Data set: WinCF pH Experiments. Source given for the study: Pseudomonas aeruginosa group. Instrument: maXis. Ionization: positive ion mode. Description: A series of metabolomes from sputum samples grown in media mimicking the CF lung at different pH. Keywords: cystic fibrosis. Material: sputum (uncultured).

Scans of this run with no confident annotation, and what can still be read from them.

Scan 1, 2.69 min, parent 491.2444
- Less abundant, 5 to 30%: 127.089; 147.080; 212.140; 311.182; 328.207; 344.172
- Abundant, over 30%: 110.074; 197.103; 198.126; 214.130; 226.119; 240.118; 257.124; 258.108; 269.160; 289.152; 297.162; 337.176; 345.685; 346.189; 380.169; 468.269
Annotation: Losses from the precursor: C6H12O6 to 311.182. Formula: undetermined. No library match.

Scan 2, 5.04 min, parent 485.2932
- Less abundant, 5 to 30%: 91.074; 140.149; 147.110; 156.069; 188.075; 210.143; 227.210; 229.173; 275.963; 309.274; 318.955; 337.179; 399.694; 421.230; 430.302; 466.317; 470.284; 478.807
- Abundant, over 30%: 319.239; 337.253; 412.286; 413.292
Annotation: Fragments with one fitting formula: 91.074 C4H11O2+. Formula: undetermined. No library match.

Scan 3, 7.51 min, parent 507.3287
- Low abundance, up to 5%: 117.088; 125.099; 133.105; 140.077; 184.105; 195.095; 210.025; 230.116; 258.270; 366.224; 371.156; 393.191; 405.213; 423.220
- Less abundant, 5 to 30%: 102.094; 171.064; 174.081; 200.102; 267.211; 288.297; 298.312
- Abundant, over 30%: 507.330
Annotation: Tentative composition C27H48NaO7+. Another ion of the same compound would help confirm this.

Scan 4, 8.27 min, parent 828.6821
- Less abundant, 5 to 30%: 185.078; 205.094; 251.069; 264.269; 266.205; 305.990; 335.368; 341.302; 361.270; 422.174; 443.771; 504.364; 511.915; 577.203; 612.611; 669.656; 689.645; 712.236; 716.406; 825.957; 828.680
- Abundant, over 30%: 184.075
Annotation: Tentatively the lipid PC O-40:2 (C48H94NO7P, [M+H]+).
Assigned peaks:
- 184.075 = C12H10NO+
- 264.269 = C18H34N+
- 335.368 = C24H47+
- 612.611 = C42H78NO+
- 669.656 = C46H85O2+
- 689.645 = C45H85O4+
- 828.680 = C48H95NO7P+ (precursor)

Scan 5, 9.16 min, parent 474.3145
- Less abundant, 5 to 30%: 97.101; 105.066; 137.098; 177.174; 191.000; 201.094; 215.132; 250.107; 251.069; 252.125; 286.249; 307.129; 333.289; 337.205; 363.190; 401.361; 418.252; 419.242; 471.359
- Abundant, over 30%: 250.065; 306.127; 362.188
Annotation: Losses from the precursor: C4H8 to 418.252. Fragments with one fitting formula: 97.101 C7H13+. Formula: undetermined. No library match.

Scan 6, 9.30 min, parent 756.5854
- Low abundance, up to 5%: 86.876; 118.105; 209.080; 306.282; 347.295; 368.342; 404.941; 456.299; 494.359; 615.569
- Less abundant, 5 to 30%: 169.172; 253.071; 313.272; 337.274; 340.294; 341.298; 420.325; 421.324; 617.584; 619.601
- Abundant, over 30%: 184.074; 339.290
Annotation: Candidate ion formulas, none certain: C43H83NO7P+ (score 0.26, explains 82%). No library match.

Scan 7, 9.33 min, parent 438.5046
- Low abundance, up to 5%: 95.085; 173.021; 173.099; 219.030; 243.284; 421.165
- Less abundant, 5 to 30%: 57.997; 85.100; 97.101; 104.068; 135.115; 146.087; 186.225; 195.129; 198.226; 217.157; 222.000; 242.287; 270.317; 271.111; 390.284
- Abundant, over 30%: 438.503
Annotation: Tentative composition C30H64N+. A better scan would help confirm this.

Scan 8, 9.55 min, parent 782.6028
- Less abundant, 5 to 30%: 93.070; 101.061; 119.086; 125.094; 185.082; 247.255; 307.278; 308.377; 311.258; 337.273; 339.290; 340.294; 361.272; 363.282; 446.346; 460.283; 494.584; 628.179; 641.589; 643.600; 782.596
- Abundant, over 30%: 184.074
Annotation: Tentative composition C45H85NO7P+.
Assigned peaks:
- 93.070 = C7H9+
- 101.061 = C5H9O2+
- 119.086 = C9H11+
- 184.074 = C5H15NO4P+
- 185.082 = C9H13O4+
- 311.258 = C19H35O3+
- 337.273 = C21H37O3+
- 339.290 = C21H39O3+
- 361.272 = C23H37O3+
- 460.283 = C23H43NO6P+
- 641.589 = C43H77O3+
- 643.600 = C43H79O3+
- 782.596 = C45H85NO7P+ (precursor)

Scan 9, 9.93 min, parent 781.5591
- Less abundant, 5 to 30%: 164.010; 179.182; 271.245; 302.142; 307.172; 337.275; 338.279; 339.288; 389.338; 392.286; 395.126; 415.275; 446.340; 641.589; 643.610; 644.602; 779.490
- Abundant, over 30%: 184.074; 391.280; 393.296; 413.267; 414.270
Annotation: Possibly a dimer of the ion at 391.280. Formula: undetermined. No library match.

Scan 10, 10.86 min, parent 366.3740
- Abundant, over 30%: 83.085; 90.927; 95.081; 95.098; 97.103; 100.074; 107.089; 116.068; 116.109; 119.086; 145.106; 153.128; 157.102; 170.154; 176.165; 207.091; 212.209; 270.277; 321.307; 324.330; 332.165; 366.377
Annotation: Fragments with one fitting formula: 157.102 C12H13+, 119.086 C9H11+, 83.085 C6H11+. Formula: undetermined. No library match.

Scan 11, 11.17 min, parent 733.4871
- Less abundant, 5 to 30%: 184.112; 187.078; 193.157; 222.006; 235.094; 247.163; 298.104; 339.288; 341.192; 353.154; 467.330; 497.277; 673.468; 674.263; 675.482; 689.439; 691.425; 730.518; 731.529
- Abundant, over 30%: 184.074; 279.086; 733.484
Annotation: Losses from the precursor: C2H4O2 to 673.468. Formula: undetermined. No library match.

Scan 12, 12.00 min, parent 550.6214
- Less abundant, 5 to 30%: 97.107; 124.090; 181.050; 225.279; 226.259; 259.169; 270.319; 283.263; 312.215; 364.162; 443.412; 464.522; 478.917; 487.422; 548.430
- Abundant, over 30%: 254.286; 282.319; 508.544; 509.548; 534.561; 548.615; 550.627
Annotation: Formula: undetermined. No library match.

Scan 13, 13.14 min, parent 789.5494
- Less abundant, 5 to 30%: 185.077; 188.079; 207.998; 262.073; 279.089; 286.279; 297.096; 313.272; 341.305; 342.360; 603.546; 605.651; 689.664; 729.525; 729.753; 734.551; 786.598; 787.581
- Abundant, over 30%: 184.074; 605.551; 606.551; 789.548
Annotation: Losses from the precursor: C2H4O2 to 729.525. Formula: undetermined. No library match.
